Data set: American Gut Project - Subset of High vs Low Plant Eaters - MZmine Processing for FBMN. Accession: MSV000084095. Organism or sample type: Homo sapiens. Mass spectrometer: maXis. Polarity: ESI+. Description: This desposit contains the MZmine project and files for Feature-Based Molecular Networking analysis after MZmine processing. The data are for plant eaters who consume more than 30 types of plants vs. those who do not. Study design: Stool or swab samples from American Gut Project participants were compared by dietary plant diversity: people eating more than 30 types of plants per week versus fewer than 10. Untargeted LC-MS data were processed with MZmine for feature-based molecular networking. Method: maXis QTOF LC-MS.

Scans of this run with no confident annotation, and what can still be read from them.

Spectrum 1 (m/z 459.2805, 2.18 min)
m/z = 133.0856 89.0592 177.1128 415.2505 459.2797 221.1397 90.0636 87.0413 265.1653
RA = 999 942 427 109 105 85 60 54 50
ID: Likely decaethylene glycol, OCCOCCOCCOCCOCCOCCOCCOCCOCCOCCO (C20H42O11, [M+H]+). Class: Organooxygen compounds. (p = 0.87).
Ranked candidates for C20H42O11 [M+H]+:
decaethylene glycol, OCCOCCOCCOCCOCCOCCOCCOCCOCCOCCO: 0.87
other: 0.13

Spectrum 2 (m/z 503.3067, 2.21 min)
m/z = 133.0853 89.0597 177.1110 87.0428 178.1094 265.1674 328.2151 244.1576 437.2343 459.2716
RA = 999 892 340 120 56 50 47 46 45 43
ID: Likely undecaethylene glycol, OCCOCCOCCOCCOCCOCCOCCOCCOCCOCCOCCO (C22H46O12, [M+H]+). This scan alone may not settle the call. (p = 0.78).
Ranked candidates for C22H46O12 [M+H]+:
undecaethylene glycol, OCCOCCOCCOCCOCCOCCOCCOCCOCCOCCOCCO: 0.78
other: 0.22

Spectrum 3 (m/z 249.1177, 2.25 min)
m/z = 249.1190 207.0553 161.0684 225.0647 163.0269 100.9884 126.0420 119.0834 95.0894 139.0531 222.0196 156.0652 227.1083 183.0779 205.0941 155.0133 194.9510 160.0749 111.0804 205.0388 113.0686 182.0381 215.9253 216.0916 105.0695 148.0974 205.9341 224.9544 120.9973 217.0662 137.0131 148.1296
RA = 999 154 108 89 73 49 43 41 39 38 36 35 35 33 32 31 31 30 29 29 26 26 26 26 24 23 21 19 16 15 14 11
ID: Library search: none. No confident formula.

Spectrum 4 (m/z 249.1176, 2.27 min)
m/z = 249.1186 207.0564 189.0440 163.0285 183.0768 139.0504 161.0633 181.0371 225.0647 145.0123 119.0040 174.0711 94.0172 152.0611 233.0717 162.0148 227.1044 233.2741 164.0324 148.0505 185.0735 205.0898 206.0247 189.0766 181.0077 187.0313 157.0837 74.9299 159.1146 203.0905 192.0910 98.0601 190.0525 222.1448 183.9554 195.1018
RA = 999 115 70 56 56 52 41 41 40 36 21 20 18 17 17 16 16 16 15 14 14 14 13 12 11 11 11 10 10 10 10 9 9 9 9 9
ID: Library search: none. No confident formula.

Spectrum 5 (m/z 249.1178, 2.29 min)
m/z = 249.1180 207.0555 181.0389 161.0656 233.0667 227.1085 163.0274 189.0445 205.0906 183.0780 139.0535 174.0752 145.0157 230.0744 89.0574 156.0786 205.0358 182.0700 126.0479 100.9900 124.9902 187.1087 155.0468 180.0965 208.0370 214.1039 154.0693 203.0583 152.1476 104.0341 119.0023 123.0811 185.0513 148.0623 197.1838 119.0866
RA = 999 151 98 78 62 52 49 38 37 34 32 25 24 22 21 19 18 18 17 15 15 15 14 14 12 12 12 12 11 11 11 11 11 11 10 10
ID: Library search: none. No confident formula. By mass alone: 104.0341 C3H6NO3+.

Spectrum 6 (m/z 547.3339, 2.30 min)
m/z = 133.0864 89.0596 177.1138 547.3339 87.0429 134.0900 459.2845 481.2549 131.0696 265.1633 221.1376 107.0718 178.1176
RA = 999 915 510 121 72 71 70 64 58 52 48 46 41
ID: Likely dodecaethylene glycol, OCCOCCOCCOCCOCCOCCOCCOCCOCCOCCOCCOCCO (C24H50O13, [M+H]+). This scan alone may not settle the call. (p = 0.73).
Ranked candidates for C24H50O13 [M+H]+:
dodecaethylene glycol, OCCOCCOCCOCCOCCOCCOCCOCCOCCOCCOCCOCCO: 0.73
OCCOCCOCCOCCOCCOCCCCOCCOCCOCCOCCOCCOO: 0.04
other: 0.23

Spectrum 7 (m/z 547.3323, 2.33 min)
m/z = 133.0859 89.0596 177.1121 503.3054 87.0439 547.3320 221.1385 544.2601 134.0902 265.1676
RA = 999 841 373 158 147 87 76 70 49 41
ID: Tentatively dodecaethylene glycol, OCCOCCOCCOCCOCCOCCOCCOCCOCCOCCOCCOCCO (C24H50O13, [M+H]+). Class: Organooxygen compounds. (p = 0.68).
Ranked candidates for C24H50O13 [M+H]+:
dodecaethylene glycol, OCCOCCOCCOCCOCCOCCOCCOCCOCCOCCOCCOCCO: 0.68
other: 0.32

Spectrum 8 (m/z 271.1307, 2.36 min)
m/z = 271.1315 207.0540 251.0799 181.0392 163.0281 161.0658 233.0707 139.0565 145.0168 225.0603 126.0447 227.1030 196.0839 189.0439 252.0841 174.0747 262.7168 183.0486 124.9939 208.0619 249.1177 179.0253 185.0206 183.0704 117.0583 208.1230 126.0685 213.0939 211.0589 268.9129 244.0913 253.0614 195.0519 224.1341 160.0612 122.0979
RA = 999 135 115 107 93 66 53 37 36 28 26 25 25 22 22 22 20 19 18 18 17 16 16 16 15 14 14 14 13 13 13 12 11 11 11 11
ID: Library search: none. No confident formula.
